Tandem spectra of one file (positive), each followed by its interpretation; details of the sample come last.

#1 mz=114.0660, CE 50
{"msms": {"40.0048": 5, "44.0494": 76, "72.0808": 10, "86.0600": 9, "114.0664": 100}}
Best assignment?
Likely formula C4H7N3O ([M+H]+, ion C4H8N3O+). (p = 0.86). RT 1007 s.
Fragment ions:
  44.0494 C2H6N+ (loss of C2H2N2O)
  114.0664 C4H8N3O+ precursor
Candidates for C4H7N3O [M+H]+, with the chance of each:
  Creatinine, CN1CC(=O)NC1=N: 0.37
  other: 0.63

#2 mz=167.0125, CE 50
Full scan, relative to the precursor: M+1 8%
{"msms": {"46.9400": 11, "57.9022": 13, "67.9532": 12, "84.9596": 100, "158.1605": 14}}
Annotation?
Reads as inorganic or metal-containing ion. (p = 0.65). RT 1007 s.

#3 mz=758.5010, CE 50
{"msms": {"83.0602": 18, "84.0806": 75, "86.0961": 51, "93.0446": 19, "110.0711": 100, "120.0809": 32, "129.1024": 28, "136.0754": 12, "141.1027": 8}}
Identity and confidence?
Low-mass fragments fit 136.0754 C8H10NO+, 129.1024 C6H13N2O+, 120.0809 C8H10N+, 110.0711 C5H8N3+, 93.0446 C5H5N2+, 86.0961 C5H12N+, 84.0806 C5H10N+, 83.0602 C4H7N2+. Formula: undetermined. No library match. The spectrum may be mixed. RT 1007 s.

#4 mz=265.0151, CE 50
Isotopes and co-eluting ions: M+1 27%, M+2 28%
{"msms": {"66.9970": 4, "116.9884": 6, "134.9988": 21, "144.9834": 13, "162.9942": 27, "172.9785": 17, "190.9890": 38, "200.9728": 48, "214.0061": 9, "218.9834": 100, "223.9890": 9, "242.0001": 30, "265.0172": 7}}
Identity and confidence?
Reads as metal adduct ion. (p = 0.66). RT 1007 s.

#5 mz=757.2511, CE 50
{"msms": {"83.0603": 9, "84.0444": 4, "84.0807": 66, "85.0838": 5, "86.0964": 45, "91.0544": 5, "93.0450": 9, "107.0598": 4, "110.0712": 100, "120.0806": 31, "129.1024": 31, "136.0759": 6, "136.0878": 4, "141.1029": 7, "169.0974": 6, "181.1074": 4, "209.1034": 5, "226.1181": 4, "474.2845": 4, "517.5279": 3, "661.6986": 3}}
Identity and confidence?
Low-mass fragments fit 169.0974 C8H13N2O2+, 136.0759 C8H10NO+, 129.1024 C6H13N2O+, 120.0806 C8H10N+, 110.0712 C5H8N3+, 93.0450 C5H5N2+, 86.0964 C5H12N+, 84.0807 C5H10N+, 83.0603 C4H7N2+. Formula: undetermined. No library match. The spectrum may be mixed. RT 1007 s.

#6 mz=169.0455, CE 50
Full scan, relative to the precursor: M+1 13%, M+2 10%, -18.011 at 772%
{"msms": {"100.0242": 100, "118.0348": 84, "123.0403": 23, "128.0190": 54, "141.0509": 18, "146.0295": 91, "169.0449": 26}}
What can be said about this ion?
Likely magnesium adduct ion: MgC5H9N2O3+. (p = 0.91). RT 1008 s.

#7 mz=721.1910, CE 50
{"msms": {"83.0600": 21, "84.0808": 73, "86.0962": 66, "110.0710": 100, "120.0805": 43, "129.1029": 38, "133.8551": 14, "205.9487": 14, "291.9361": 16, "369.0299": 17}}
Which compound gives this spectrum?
Low-mass fragments fit 120.0805 C8H10N+, 110.0710 C5H8N3+, 86.0962 C5H12N+, 84.0808 C5H10N+, 83.0600 C4H7N2+. Formula: undetermined. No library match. The spectrum may be mixed. RT 1008 s.

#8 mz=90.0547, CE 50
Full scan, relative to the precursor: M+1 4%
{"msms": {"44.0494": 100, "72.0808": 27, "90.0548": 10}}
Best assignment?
[M+H]+ of C3H7NO2; best candidate, uncertain: Alanine, CC(N)C(=O)O. Likely class: Carboxylic acids and derivatives. (p = 0.51). RT 1008 s.
Fragment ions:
  44.0494 C2H6N+ (loss of CH2O2)
  90.0548 C3H8NO2+ precursor
Candidates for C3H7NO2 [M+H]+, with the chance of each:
  Alanine, CC(N)C(=O)O: 0.51
  Sarcosine, CNCC(=O)O: 0.13
  other: 0.36

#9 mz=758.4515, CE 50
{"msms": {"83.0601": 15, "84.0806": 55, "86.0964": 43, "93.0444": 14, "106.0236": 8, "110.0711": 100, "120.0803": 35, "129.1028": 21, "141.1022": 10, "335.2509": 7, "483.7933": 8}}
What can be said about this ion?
Low-mass fragments fit 141.1022 C7H13N2O+, 120.0803 C8H10N+, 110.0711 C5H8N3+, 93.0444 C5H5N2+, 86.0964 C5H12N+, 84.0806 C5H10N+, 83.0601 C4H7N2+. Formula: undetermined. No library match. The spectrum may be mixed. RT 1008 s.

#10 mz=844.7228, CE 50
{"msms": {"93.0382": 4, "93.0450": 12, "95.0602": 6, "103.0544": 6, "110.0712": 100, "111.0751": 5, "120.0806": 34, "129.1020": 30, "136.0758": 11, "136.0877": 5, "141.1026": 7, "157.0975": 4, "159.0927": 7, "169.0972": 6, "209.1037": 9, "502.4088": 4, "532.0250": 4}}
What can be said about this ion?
Low-mass fragments fit 169.0972 C8H13N2O2+, 136.0758 C8H10NO+, 129.1020 C6H13N2O+, 120.0806 C8H10N+, 110.0712 C5H8N3+, 103.0544 C8H7+, 95.0602 C5H7N2+, 93.0450 C5H5N2+. Formula: undetermined. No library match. The spectrum may be mixed. RT 1008 s.

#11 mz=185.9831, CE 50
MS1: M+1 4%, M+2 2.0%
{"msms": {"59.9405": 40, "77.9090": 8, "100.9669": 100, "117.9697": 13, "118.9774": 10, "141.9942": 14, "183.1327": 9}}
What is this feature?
Reads as inorganic or metal-containing ion. (p = 0.80). RT 1009 s.

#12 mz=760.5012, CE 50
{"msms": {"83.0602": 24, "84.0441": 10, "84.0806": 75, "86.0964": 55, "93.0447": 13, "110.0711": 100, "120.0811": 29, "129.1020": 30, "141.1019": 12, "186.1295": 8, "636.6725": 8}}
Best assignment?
Low-mass fragments fit 141.1019 C7H13N2O+, 129.1020 C6H13N2O+, 120.0811 C8H10N+, 110.0711 C5H8N3+, 93.0447 C5H5N2+, 86.0964 C5H12N+, 84.0806 C5H10N+, 84.0441 C4H6NO+, 83.0602 C4H7N2+. Formula: undetermined. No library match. The spectrum may be mixed. RT 1009 s.

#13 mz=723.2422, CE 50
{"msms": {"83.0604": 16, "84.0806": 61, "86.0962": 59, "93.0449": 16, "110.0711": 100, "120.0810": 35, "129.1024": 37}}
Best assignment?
Low-mass fragments fit 129.1024 C6H13N2O+, 120.0810 C8H10N+, 110.0711 C5H8N3+, 93.0449 C5H5N2+, 86.0962 C5H12N+, 84.0806 C5H10N+, 83.0604 C4H7N2+. Formula: undetermined. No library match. The spectrum may be mixed. RT 1009 s.

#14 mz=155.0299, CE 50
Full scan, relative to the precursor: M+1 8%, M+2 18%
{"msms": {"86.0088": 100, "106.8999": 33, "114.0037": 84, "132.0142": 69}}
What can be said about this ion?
Likely magnesium adduct ion: MgC4H7N2O3+. (p = 0.54). RT 1010 s.

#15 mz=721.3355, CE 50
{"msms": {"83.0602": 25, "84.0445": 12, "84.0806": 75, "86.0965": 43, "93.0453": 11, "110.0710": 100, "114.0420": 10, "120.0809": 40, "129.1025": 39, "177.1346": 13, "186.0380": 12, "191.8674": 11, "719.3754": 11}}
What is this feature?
Low-mass fragments fit 129.1025 C6H13N2O+, 120.0809 C8H10N+, 110.0710 C5H8N3+, 86.0965 C5H12N+, 84.0806 C5H10N+, 84.0445 C4H6NO+, 83.0602 C4H7N2+. Formula: undetermined. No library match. The spectrum may be mixed. RT 1010 s.

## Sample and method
MS platform: Thermo Orbitrap Exploris 240
This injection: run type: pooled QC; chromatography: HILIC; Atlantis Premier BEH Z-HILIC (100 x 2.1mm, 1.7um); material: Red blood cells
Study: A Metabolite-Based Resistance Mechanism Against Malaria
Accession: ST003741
